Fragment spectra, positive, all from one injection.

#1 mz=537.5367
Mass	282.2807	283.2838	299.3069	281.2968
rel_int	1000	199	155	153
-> Tentatively N-[2-(hexadecanoylamino)ethyl]hexadecanamide, CCCCCCCCCCCCCCCC(=O)NCCNC(=O)CCCCCCCCCCCCCCC or a related isomer (C34H68N2O2, [M+H]+). Class: Fatty Acyls. tR 11.8 min.
Annotated peaks: 281.2968 = C18H37N2+ | 282.2807 = C18H36NO+ | 299.3069 = C18H39N2O+
Chance of each structure for C34H68N2O2 [M+H]+: 0.68 N-[2-(hexadecanoylamino)ethyl]hexadecanamide, CCCCCCCCCCCCCCCC(=O)NCCNC(=O)CCCCCCCCCCCCCCC | 0.32 other

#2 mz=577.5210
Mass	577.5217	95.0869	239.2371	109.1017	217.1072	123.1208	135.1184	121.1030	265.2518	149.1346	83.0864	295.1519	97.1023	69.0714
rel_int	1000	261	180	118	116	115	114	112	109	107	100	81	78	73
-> Best ion formula, uncertain: C37H69O4+. A better scan would help confirm this. tR 12.2 min.

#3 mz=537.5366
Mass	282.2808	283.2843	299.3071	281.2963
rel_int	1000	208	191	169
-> Tentatively N-[2-(hexadecanoylamino)ethyl]hexadecanamide, CCCCCCCCCCCCCCCC(=O)NCCNC(=O)CCCCCCCCCCCCCCC or a related isomer (C34H68N2O2, [M+H]+). Class: Fatty Acyls. tR 11.8 min.
Annotated peaks: 281.2963 = C18H37N2+ | 282.2808 = C18H36NO+ | 299.3071 = C18H39N2O+
Chance of each structure for C34H68N2O2 [M+H]+: 0.68 N-[2-(hexadecanoylamino)ethyl]hexadecanamide, CCCCCCCCCCCCCCCC(=O)NCCNC(=O)CCCCCCCCCCCCCCC | 0.32 other

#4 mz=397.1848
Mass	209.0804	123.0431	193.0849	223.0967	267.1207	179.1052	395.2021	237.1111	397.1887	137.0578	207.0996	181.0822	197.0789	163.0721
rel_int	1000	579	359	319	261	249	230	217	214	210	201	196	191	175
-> C18H30NaO8+; most likely C18H30O8 as [M+Na]+. No structure assigned. A better scan would help confirm this. tR 12.6 min.
Annotated peaks: 179.1052 = C9H16NaO2+ | 193.0849 = C9H14NaO3+ | 197.0789 = C8H14NaO4+ | 223.0967 = C10H16NaO4+ | 397.1887 = precursor

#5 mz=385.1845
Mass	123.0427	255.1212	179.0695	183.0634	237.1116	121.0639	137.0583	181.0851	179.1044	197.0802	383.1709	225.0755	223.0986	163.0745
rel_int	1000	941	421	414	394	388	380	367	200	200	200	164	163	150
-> Best ion formula, uncertain: C17H30NaO8+. tR 12.6 min.
Annotated peaks: 121.0639 = C6H10NaO+ | 163.0745 = C8H12NaO2+ | 179.0695 = C8H12NaO3+ | 181.0851 = C8H14NaO3+ | 183.0634 = C7H12NaO4+ | 197.0802 = C8H14NaO4+ | 225.0755 = C9H14NaO5+ | 255.1212 = C11H20NaO5+

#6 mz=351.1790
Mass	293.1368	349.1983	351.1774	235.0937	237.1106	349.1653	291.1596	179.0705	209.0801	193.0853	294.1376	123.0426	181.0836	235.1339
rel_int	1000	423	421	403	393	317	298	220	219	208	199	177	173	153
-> C17H28NaO6+; most likely C17H28O6 as [M+Na]+. No structure assigned. tR 12.5 min.
Annotated peaks: 179.0705 = C8H12NaO3+ | 193.0853 = C9H14NaO3+ | 291.1596 = C15H24NaO4+ loss of C2H4O2 | 293.1368 = C14H22NaO5+ loss of C3H6O | 351.1774 = precursor

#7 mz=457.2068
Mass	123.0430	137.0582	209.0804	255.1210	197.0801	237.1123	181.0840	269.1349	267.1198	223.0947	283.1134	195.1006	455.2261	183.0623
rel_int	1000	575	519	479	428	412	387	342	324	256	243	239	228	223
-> C20H34NaO10+; most likely C20H34O10 as [M+Na]+. No structure assigned. A better scan would help confirm this. tR 12.7 min.
Annotated peaks: 181.0840 = C8H14NaO3+ | 195.1006 = C9H16NaO3+ | 197.0801 = C8H14NaO4+ | 223.0947 = C10H16NaO4+ | 255.1210 = C11H20NaO5+

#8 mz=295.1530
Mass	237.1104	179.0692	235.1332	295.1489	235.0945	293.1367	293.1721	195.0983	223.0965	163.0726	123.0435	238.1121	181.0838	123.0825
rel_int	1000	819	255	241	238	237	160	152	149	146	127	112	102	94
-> Best ion formula, uncertain: C14H24NaO5+. tR 12.5 min.
Annotated peaks: 179.0692 = C8H12NaO3+ | 223.0965 = C10H16NaO4+ loss of C4H8O | 235.1332 = C12H20NaO3+ loss of C2H4O2
Chance of each structure for C14H24O5 [M+Na]+: 0.16 1,2-bis[(4S)-2,2-dimethyl-1,3-dioxolan-4-yl]but-3-en-2-ol, C=CC(O)(CC1COC(C)(C)O1)C1COC(C)(C)O1 | 0.84 other

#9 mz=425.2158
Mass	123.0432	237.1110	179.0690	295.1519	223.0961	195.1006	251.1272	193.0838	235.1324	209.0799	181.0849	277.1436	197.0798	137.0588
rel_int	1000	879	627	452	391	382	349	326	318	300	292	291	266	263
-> C20H34NaO8+; most likely C20H34O8 as [M+Na]+. No structure assigned. tR 12.6 min.
Annotated peaks: 179.0690 = C8H12NaO3+ | 181.0849 = C8H14NaO3+ | 195.1006 = C9H16NaO3+ | 197.0798 = C8H14NaO4+ | 223.0961 = C10H16NaO4+ | 235.1324 = C12H20NaO3+ | 251.1272 = C12H20NaO4+ | 277.1436 = C14H22NaO4+

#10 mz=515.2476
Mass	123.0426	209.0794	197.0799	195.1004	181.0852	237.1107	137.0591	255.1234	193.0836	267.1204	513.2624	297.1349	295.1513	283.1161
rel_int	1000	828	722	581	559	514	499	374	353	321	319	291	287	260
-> Best ion formula, uncertain: C21H35N6O9+. The call may need more than this one scan. tR 12.8 min.
Annotated peaks: 181.0852 = C6H9N6O+ | 193.0836 = C6H13N2O5+

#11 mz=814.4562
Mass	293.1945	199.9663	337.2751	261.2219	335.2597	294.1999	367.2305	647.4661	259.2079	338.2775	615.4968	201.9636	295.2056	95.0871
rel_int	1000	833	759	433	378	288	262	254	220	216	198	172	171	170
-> Low-mass fragments fit 95.0871 C7H11+. tR 11.9 min.

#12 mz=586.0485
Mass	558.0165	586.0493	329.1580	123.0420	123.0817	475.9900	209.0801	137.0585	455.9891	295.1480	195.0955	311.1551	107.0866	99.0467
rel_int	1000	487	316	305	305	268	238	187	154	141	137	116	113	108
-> Low-mass fragments fit 107.0866 C8H11+. tR 11.8 min.

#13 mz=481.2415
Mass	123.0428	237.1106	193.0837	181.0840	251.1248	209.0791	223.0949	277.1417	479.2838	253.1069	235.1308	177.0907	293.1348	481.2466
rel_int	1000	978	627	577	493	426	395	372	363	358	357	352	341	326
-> C23H38NaO9+; most likely C23H38O9 as [M+Na]+. No structure assigned. A better scan would help confirm this. tR 12.8 min.
Annotated peaks: 177.0907 = C9H14NaO2+ | 181.0840 = C8H14NaO3+ | 223.0949 = C10H16NaO4+ | 253.1069 = C11H18NaO5+ | 481.2466 = precursor

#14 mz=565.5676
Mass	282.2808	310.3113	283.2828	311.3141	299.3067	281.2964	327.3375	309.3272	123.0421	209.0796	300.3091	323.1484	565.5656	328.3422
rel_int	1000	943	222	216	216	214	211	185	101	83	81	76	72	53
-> Tentatively N-[2-(hexadecanoylamino)ethyl]octadecanamide, CCCCCCCCCCCCCCCCCC(=O)NCCNC(=O)CCCCCCCCCCCCCCC or a related isomer (C36H72N2O2, [M+H]+). A better scan would help confirm this. tR 12.8 min.
Annotated peaks: 281.2964 = C18H37N2+ | 282.2808 = C18H36NO+ | 299.3067 = C18H39N2O+ | 309.3272 = C20H41N2+ | 310.3113 = C20H40NO+ | 565.5656 = precursor
Chance of each structure for C36H72N2O2 [M+H]+: 0.69 N-[2-(hexadecanoylamino)ethyl]octadecanamide, CCCCCCCCCCCCCCCCCC(=O)NCCNC(=O)CCCCCCCCCCCCCCC | 0.31 other

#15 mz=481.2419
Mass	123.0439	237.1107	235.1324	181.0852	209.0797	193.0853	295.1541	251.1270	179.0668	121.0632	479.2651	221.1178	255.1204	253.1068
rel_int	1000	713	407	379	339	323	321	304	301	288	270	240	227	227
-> C23H38NaO9+; most likely C23H38O9 as [M+Na]+. No structure assigned. A better scan would help confirm this. tR 12.8 min.
Annotated peaks: 121.0632 = C6H10NaO+ | 181.0852 = C8H14NaO3+ | 193.0853 = C9H14NaO3+ | 235.1324 = C12H20NaO3+ | 251.1270 = C12H20NaO4+ | 253.1068 = C11H18NaO5+ | 255.1204 = C20H15+ | 295.1541 = C14H24NaO5+

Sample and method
Source given for the study: food metagenome
Mass spectrometer: maXis
Study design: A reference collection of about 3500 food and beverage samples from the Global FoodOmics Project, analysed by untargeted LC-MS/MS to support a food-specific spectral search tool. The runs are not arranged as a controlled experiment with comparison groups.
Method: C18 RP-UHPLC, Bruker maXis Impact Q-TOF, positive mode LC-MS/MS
Extract: ethanol
Material: food and beverage
Data set: Global Foodomics dataset 3500
